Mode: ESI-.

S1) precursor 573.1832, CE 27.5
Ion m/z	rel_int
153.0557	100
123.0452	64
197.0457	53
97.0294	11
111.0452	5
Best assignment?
Tentative composition C25H33O15-.
Candidates for C24H32O13 [M+HCOO]-, with the chance of each: 0.42 6-O-Syringoylajugol, COc1cc(C(=O)OC2CC(C)(O)C3C(OC4OC(CO)C(O)C(O)C4O)OC=CC23)cc(OC)c1O | 0.58 none of these
Peak formulas, by exact mass: 197.0457: C9H9O5- | 153.0557: C8H9O3- | 123.0452: C7H7O2- | 111.0452: C6H7O2- | 97.0294: C5H5O2-

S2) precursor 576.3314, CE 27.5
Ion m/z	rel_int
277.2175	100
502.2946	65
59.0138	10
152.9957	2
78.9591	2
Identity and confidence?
C28H51NO9P-; most likely C26H48NO7P as [M+CH3COO]-. No structure assigned. Likely class: Glycerophospholipids.
Peak formulas, by exact mass: 502.2946: C25H45NO7P- loss of C3H6O2 | 277.2175: C18H29O2- | 59.0138: C2H3O2-

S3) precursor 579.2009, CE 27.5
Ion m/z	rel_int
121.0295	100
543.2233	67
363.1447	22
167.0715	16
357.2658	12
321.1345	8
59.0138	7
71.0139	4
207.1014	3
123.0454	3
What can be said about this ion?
[M+Cl]- of C29H36O10; best candidate, uncertain: 10-Deacetylbaccatin III, CC(=O)OC12COC1CC(O)C1(C)C(=O)C(O)C3=C(C)C(O)CC(O)(C(OC(=O)c4ccccc4)C21)C3(C)C. Likely class: Prenol lipids.
Candidates for C29H36O10 [M+Cl]-, with the chance of each: 0.56 10-Deacetylbaccatin III, CC(=O)OC12COC1CC(O)C1(C)C(=O)C(O)C3=C(C)C(O)CC(O)(C(OC(=O)c4ccccc4)C21)C3(C)C | 0.03 CC(=O)OC12COC1CC(O)C1(C)C(O)C(O)C3=C(C)C(=O)CC(O)(C(OC(=O)c4ccccc4)C21)C3(C)C | 0.41 none of these
Peak formulas, by exact mass: 543.2233: C29H35O10- loss of HCl | 363.1447: C19H23O7- | 321.1345: C17H21O6- | 167.0715: C9H11O3- | 121.0295: C7H5O2- | 71.0139: C3H3O2- | 59.0138: C2H3O2-

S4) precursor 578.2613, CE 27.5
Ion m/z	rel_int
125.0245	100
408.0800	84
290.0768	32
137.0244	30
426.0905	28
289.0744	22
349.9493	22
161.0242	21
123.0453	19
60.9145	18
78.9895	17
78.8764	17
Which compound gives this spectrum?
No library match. No confident formula. By mass alone: 125.0245 C6H5O3-, 123.0453 C7H7O2-.

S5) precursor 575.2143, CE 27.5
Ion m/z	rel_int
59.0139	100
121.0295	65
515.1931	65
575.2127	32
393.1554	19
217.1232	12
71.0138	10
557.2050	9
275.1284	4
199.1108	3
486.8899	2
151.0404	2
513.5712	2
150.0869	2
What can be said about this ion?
Tentative composition C29H35O12-.
Peak formulas, by exact mass: 575.2127: C29H35O12- precursor | 557.2050: C29H33O11- loss of H2O | 515.1931: C27H31O10- loss of C2H4O2 | 393.1554: C20H25O8- | 275.1284: C16H19O4- | 217.1232: C14H17O2- | 121.0295: C7H5O2- | 71.0138: C3H3O2- | 59.0139: C2H3O2-

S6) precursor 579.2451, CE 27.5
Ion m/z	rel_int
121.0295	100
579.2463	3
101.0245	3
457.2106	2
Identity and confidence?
C29H39O12-; most likely C29H40O12 as [M-H]-. No structure assigned.
Peak formulas, by exact mass: 579.2463: C29H39O12- precursor | 121.0295: C7H5O2-

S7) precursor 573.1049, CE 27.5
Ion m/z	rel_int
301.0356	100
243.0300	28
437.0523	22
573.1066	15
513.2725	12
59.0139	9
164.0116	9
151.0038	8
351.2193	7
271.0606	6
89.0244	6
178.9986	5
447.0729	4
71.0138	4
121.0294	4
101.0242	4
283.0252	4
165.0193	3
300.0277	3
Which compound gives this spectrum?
Tentative composition C30H21O12-.
Peak formulas, by exact mass: 573.1066: C30H21O12- precursor | 447.0729: C24H15O9- | 437.0523: C22H13O10- | 301.0356: C15H9O7- | 271.0606: C15H11O5- | 243.0300: C13H7O5- | 89.0244: C3H5O3- | 71.0138: C3H3O2- | 59.0139: C2H3O2-

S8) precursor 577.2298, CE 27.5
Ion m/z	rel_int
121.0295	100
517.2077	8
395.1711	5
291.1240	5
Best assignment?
C29H37O12-; most likely C29H38O12 as [M-H]-. No structure assigned.
Peak formulas, by exact mass: 517.2077: C27H33O10- loss of C2H4O2 | 395.1711: C20H27O8- | 291.1240: C16H19O5- | 121.0295: C7H5O2-

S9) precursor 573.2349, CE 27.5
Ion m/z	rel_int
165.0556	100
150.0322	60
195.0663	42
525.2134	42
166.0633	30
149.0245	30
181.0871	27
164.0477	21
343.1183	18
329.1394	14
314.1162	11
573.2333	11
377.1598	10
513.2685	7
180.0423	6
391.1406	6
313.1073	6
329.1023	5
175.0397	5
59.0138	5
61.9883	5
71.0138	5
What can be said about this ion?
[M-H]- of C30H38O11; best candidate, uncertain: COc1cc(C(O)C(CO)Oc2ccc(C(O)C(CO)Oc3ccc(CCCO)cc3OC)cc2OC)ccc1O. Likely class: Dibenzylbutane lignans.
Candidates for C30H38O11 [M-H]-, with the chance of each: 0.70 COc1cc(C(O)C(CO)Oc2ccc(C(O)C(CO)Oc3ccc(CCCO)cc3OC)cc2OC)ccc1O | 0.30 none of these
Peak formulas, by exact mass: 573.2333: C30H37O11- precursor | 525.2134: C29H33O9- loss of CH4O2 | 391.1406: C20H23O8- | 377.1598: C20H25O7- | 343.1183: C19H19O6- | 329.1394: C19H21O5- | 314.1162: C18H18O5-• | 195.0663: C10H11O4- | 181.0871: C10H13O3- | 175.0397: C10H7O3- | 166.0633: C9H10O3-• | 165.0556: C9H9O3- | 164.0477: C9H8O3-• | 150.0322: C8H6O3-• | 149.0245: C8H5O3- | 71.0138: C3H3O2- | 59.0138: C2H3O2-

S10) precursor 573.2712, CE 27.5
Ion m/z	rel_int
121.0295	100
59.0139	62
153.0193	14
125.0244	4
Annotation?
C31H41O10-; most likely C31H42O10 as [M-H]-. No structure assigned.
Candidates for C31H42O10 [M-H]-, with the chance of each: 0.11 CC(=O)OC1CC(O)C(C)=CC2C(OC(=O)c3ccccc3)C(C)C(O)C2(OC(C)=O)C(O)C(C)(O)C=CC1(C)C | 0.89 none of these
Peak formulas, by exact mass: 153.0193: C7H5O4- | 121.0295: C7H5O2- | 59.0139: C2H3O2-

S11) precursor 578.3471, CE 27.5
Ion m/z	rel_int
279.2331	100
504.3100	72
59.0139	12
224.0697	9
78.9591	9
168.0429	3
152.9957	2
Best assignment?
Tentatively the lipid LPC 18:2 (C26H50NO7P, [M+CH3COO]-).
Peak formulas, by exact mass: 504.3100: C25H47NO7P- loss of C3H6O2 | 279.2331: C18H31O2- | 224.0697: C7H15NO5P- | 78.9591: O3P- | 59.0139: C2H3O2-

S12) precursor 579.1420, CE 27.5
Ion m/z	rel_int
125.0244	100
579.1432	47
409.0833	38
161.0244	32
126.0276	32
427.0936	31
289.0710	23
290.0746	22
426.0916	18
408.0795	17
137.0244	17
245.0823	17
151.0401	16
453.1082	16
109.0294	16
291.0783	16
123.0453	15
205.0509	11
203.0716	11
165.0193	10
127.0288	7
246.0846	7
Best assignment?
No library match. No confident formula. By mass alone: 125.0244 C6H5O3-, 123.0453 C7H7O2-, 109.0294 C6H5O2-.

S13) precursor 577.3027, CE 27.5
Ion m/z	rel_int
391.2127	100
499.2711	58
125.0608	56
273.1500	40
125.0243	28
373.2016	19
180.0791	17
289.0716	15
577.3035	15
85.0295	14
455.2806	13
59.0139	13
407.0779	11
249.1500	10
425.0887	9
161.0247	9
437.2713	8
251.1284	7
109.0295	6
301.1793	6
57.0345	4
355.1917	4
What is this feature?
Tentative composition C31H45O10-.
Peak formulas, by exact mass: 577.3035: C31H45O10- precursor | 499.2711: C29H39O7- loss of C2H6O3 | 455.2806: C28H39O5- | 437.2713: C28H37O4- | 391.2127: C22H31O6- | 373.2016: C22H29O5- | 289.0716: C15H13O6- | 273.1500: C17H21O3- | 251.1284: C14H19O4- | 249.1500: C15H21O3- | 180.0791: C10H12O3-• | 161.0247: C9H5O3- | 125.0608: C7H9O2- | 125.0243: C6H5O3- | 109.0295: C6H5O2- | 85.0295: C4H5O2- | 59.0139: C2H3O2-

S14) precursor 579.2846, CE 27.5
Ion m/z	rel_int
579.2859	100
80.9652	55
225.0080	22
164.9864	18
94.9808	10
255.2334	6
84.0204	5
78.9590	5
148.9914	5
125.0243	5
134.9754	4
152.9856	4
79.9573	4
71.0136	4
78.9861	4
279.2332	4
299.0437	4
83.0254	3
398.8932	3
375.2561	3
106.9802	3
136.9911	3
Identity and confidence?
Likely the lipid SQMG 18:2 (C27H48O11S, [M-H]-).
Peak formulas, by exact mass: 579.2859: C27H47O11S- precursor | 299.0437: C9H15O9S- | 279.2332: C18H31O2- | 255.2334: C16H31O2- | 225.0080: C6H9O7S- | 164.9864: C4H5O5S- | 152.9856: C3H5O5S- | 148.9914: C4H5O4S- | 136.9911: C3H5O4S- | 134.9754: C3H3O4S- | 125.0243: C6H5O3- | 106.9802: C2H3O3S- | 94.9808: CH3O3S- | 80.9652: HO3S- | 78.9861: CH3O2S- | 71.0136: C3H3O2-

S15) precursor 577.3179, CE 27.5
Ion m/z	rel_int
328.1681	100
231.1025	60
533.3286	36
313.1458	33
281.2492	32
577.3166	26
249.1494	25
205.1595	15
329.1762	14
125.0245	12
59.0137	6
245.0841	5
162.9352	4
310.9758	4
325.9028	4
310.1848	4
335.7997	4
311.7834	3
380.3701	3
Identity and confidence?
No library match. No confident formula. Losses from the precursor: CO2 to 533.3286. By mass alone: 125.0245 C6H5O3-, 59.0137 C2H3O2-.

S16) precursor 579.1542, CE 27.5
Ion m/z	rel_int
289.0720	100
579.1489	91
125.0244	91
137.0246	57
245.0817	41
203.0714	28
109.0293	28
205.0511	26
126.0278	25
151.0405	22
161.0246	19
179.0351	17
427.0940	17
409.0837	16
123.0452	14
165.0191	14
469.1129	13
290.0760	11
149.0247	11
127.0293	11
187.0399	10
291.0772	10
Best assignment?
Possibly a dimer of the ion at 289.0720. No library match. No confident formula. By mass alone: 165.0191 C8H5O4-, 125.0244 C6H5O3-, 123.0452 C7H7O2-, 109.0293 C6H5O2-.

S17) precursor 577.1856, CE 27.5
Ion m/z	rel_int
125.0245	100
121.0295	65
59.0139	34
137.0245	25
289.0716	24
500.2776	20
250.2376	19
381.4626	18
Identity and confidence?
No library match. Formula candidates: C35H29O8- (score 0.22, explains 72%). By mass alone: 125.0245 C6H5O3-, 59.0139 C2H3O2-.

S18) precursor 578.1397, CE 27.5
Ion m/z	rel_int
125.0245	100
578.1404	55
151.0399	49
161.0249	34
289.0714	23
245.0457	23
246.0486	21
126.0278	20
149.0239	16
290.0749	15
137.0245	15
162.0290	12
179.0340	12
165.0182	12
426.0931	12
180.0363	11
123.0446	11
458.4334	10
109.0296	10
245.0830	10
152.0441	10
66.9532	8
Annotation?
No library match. No confident formula. By mass alone: 151.0399 C8H7O3-, 125.0245 C6H5O3-, 109.0296 C6H5O2-.

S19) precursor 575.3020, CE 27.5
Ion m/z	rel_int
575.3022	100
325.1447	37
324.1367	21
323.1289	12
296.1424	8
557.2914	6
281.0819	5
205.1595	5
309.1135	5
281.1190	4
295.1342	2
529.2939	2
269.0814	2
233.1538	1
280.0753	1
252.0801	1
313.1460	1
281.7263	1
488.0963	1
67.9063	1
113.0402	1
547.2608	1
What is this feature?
Tentative composition C35H43O7-.
Peak formulas, by exact mass: 575.3022: C35H43O7- precursor | 557.2914: C35H41O6- loss of H2O | 325.1447: C20H21O4- | 324.1367: C20H20O4-• | 323.1289: C20H19O4- | 309.1135: C19H17O4- | 296.1424: C19H20O3-• | 295.1342: C19H19O3- | 281.1190: C18H17O3- | 281.0819: C17H13O4- | 269.0814: C16H13O4- | 205.1595: C14H21O-

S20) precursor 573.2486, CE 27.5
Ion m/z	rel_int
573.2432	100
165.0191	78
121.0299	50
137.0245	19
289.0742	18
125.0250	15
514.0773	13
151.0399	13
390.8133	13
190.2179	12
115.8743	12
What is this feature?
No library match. Formula candidates: C26H41N2O10S- (score 0.51, explains 70%). If right, neutral C26H42N2O10S, [M-H]-. Under C26H41N2O10S-: peaks explained: 165.0191 C8H5O4-, 151.0399 C8H7O3-, 137.0245 C7H5O3-, 125.0250 C6H5O3-, 121.0299 C7H5O2-.

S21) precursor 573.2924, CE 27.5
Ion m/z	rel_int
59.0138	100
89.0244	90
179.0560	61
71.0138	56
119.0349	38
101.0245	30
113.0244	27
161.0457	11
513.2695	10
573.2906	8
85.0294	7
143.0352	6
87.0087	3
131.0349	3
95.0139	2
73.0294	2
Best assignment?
C28H45O12-; most likely C26H42O10 as [M+CH3COO]-. No structure assigned.
Peak formulas, by exact mass: 573.2906: C28H45O12- precursor | 513.2695: C26H41O10- loss of C2H4O2 | 179.0560: C6H11O6- | 161.0457: C6H9O5- | 143.0352: C6H7O4- | 119.0349: C4H7O4- | 113.0244: C5H5O3- | 101.0245: C4H5O3- | 89.0244: C3H5O3- | 85.0294: C4H5O2- | 71.0138: C3H3O2- | 59.0138: C2H3O2-

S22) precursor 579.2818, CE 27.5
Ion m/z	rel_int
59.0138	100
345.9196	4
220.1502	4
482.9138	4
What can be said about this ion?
Tentative composition C30H43O11-.
Peak formulas, by exact mass: 59.0138: C2H3O2-

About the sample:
Organism listed for the study: Taxus wallichiana var. chinensis
Mass spectrometer: Q Exactive
Title: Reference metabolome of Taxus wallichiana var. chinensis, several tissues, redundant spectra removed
